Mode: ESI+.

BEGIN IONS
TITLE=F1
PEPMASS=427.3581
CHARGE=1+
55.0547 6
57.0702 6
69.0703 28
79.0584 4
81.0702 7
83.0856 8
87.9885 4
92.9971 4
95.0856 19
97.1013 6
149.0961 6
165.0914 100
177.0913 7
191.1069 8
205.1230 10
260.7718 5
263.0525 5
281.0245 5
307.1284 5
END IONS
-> Ion C29H47O2+, likely [M+H]+ of C29H46O2; structure open. Likely class: Prenol lipids. tR 482 s.
Possible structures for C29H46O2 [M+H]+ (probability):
CC(C)=CCCC(C)=CCCC(C)CCCC1(C)CCc2c(C)c(O)c(C)c(C)c2O1, p=49%
none of these, p=51%
Peak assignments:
205.1230 = C13H17O2+
191.1069 = C12H15O2+
177.0913 = C11H13O2+
165.0914 = C10H13O2+
149.0961 = C10H13O+
97.1013 = C7H13+
95.0856 = C7H11+
83.0856 = C6H11+
81.0702 = C6H9+
69.0703 = C5H9+
57.0702 = C4H9+
55.0547 = C4H7+

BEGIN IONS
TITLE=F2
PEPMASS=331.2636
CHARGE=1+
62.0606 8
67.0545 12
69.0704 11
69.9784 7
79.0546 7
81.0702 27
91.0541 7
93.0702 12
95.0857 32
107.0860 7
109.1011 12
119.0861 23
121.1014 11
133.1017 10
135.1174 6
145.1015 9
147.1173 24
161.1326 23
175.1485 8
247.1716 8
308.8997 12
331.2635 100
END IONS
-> Tentatively the lipid FA 22:4;O (C22H36O3, [M+H-H2O]+). tR 478 s.
Peak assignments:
331.2635 = precursor
175.1485 = C13H19+ (loss of C9H16O2)
161.1326 = C12H17+ (loss of C10H18O2)
147.1173 = C11H15+ (loss of C11H20O2)
145.1015 = C11H13+ (loss of C11H22O2)
135.1174 = C10H15+ (loss of C12H20O2)
133.1017 = C10H13+ (loss of C12H22O2)
121.1014 = C9H13+
119.0861 = C9H11+
109.1011 = C8H13+
107.0860 = C8H11+
95.0857 = C7H11+
93.0702 = C7H9+
91.0541 = C7H7+
81.0702 = C6H9+
79.0546 = C6H7+
69.0704 = C5H9+
67.0545 = C5H7+

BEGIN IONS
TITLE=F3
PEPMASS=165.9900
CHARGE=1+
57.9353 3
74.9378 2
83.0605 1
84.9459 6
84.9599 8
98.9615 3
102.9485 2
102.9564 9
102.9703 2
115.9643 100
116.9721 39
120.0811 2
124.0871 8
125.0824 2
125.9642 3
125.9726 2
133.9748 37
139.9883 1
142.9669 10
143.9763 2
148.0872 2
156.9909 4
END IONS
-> Likely inorganic or metal-containing ion. tR 484 s.

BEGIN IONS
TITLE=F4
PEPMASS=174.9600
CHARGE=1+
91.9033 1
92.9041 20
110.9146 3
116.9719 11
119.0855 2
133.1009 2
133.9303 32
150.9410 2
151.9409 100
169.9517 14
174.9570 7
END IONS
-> Likely inorganic or metal-containing ion. tR 481 s.

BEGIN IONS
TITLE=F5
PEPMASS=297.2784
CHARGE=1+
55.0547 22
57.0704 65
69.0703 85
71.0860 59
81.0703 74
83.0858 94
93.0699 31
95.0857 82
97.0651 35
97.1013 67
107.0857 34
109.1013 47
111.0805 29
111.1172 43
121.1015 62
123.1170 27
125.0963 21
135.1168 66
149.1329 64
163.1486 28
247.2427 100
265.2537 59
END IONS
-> Tentatively the lipid FA 18:1 methyl ester (C19H36O2, [M+H]+). tR 477 s.
Peak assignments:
265.2537 = C18H33O+ (loss of CH4O)
247.2427 = C18H31+ (loss of CH6O2)
163.1486 = C12H19+ (loss of C7H18O2)
149.1329 = C11H17+ (loss of C8H20O2)
135.1168 = C10H15+ (loss of C9H22O2)
125.0963 = C8H13O+ (loss of C11H24O)
123.1170 = C9H15+ (loss of C10H22O2)
121.1015 = C9H13+ (loss of C10H24O2)
111.1172 = C8H15+ (loss of C11H22O2)
111.0805 = C7H11O+ (loss of C12H26O)
109.1013 = C8H13+ (loss of C11H24O2)
107.0857 = C8H11+ (loss of C11H26O2)
97.1013 = C7H13+
97.0651 = C6H9O+
95.0857 = C7H11+
93.0699 = C7H9+
83.0858 = C6H11+
81.0703 = C6H9+
71.0860 = C5H11+
69.0703 = C5H9+
57.0704 = C4H9+
55.0547 = C4H7+

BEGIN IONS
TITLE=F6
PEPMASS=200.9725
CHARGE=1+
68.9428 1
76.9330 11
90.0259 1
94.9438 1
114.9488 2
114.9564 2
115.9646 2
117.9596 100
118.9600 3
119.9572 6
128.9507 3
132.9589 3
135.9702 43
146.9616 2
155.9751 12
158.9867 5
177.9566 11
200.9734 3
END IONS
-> Likely inorganic or metal-containing ion. tR 481 s.

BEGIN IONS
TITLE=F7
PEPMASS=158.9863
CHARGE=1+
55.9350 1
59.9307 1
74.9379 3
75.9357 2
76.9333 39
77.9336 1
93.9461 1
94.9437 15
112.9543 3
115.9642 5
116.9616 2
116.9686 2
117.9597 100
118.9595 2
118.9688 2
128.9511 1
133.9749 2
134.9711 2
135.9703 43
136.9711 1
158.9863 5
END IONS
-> Likely inorganic or metal-containing ion. tR 480 s.

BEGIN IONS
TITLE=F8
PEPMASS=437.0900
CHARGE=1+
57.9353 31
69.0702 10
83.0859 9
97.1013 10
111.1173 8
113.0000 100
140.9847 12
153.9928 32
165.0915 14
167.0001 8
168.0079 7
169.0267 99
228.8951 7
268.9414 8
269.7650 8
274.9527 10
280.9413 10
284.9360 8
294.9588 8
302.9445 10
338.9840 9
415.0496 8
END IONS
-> Low-mass fragments fit 165.0915 C10H13O2+, 111.1173 C8H15+, 97.1013 C7H13+, 83.0859 C6H11+, 69.0702 C5H9+. No confident formula. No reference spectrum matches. tR 473 s.

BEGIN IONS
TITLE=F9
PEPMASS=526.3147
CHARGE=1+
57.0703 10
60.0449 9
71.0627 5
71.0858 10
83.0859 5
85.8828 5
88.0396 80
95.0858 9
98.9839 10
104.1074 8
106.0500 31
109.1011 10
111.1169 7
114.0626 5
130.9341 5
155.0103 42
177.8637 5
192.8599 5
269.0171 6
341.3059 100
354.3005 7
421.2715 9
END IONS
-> Tentatively the lipid LPS 18:0 (C24H48NO9P, [M+H]+). tR 481 s.
Peak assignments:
421.2715 = C21H42O6P+ (loss of C3H7NO3)
354.3005 = C21H40NO3+ (loss of C3H9O6P)
341.3059 = C21H41O3+ (loss of C3H8NO6P)
155.0103 = C3H8O5P+
111.1169 = C8H15+
109.1011 = C8H13+
106.0500 = C3H8NO3+
104.1074 = C5H14NO+
98.9839 = H4O4P+
95.0858 = C7H11+
88.0396 = C3H6NO2+
83.0859 = C6H11+
71.0858 = C5H11+
60.0449 = C2H6NO+
57.0703 = C4H9+

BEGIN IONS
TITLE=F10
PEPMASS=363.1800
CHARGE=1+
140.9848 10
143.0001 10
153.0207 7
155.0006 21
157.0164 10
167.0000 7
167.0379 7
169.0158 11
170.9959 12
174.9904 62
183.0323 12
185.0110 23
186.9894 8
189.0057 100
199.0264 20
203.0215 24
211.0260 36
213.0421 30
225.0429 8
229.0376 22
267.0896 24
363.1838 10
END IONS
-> Likely metal adduct ion. tR 485 s.

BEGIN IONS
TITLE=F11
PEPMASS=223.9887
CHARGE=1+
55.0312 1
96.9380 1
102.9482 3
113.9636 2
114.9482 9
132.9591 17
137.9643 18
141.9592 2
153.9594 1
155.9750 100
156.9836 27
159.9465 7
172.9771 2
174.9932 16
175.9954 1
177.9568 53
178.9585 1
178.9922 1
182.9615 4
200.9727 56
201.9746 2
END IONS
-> Likely inorganic or metal-containing ion. tR 482 s.

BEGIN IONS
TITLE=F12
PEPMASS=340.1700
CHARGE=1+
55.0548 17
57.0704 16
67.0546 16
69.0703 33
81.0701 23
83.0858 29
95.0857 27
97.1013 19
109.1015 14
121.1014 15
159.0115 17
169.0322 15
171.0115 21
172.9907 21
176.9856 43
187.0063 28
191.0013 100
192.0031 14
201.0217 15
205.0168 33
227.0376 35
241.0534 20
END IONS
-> Low-mass fragments fit 121.1014 C9H13+, 109.1015 C8H13+, 97.1013 C7H13+, 95.0857 C7H11+, 83.0858 C6H11+, 81.0701 C6H9+, 69.0703 C5H9+, 67.0546 C5H7+, 57.0704 C4H9+, 55.0548 C4H7+. No confident formula. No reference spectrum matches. tR 474 s.

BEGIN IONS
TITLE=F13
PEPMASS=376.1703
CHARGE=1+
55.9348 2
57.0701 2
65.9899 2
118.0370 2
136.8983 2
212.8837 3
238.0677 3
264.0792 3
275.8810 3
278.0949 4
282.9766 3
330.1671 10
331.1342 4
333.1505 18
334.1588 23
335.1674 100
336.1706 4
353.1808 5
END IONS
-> Losses from the precursor: C2H2O to 334.1588. Tentative formulas, best first: C19H26N3O3S+ 0.11. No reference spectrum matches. tR 480 s.

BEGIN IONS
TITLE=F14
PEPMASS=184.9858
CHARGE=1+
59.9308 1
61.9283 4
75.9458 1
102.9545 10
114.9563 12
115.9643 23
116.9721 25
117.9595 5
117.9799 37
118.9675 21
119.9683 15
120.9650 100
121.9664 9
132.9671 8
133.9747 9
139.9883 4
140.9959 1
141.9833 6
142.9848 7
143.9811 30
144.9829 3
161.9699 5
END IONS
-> Likely inorganic or metal-containing ion. A better scan would help confirm this. tR 483 s.

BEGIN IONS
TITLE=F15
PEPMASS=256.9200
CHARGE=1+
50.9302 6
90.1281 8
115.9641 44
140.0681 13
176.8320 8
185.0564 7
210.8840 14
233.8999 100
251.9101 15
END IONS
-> Likely inorganic or metal-containing ion. tR 481 s.

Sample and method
Source: Mus musculus
MS platform: Q Exactive
Material: stomach
Method: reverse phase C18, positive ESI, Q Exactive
Extract: methanol-water (1:1)
Title: ABX 3D Mouse Plates 1-16
